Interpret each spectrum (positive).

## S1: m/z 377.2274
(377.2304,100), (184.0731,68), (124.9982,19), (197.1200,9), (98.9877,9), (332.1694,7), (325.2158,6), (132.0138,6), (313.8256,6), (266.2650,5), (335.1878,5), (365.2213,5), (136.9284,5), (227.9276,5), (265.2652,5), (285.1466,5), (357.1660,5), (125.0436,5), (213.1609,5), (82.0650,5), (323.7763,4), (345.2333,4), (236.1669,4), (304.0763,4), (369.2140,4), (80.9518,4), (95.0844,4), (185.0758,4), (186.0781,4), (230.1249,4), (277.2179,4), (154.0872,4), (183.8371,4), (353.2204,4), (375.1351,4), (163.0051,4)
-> Low-mass fragments fit 154.0872 C8H12NO2+, 82.0650 C5H8N+. tR 8.5 min.

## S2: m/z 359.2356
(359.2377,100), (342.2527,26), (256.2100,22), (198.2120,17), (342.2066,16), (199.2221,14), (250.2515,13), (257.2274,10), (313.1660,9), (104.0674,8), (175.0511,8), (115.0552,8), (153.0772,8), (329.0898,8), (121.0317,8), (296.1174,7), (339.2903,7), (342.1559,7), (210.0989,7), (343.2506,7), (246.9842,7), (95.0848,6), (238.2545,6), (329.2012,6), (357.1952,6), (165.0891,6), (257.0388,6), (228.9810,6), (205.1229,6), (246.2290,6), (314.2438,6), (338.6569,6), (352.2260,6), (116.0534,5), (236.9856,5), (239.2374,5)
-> Precursor loses NH3 to 342.2066. Low-mass fragments fit 115.0552 C9H7+. tR 8.5 min.

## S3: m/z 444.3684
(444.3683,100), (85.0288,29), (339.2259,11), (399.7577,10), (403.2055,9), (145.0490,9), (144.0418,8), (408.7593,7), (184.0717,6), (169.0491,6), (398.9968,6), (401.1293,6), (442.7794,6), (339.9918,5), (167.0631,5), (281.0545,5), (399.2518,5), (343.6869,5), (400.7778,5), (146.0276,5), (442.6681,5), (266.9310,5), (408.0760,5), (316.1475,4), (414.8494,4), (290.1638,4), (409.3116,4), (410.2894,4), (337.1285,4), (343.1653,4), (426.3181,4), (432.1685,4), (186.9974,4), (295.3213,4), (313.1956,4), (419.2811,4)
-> Ion formula C25H50NO5+; adduct and structure open. A better scan would help confirm this. tR 8.6 min.

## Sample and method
Organism or sample type: Mus musculus
MS platform: Bruker impact HD (Q-TOF)
This injection: material: fetal liver; time: embryonic day 17.5
Project: Maternal and fetal metabolites during MIA (mouse) Streptomycin/control E17.5
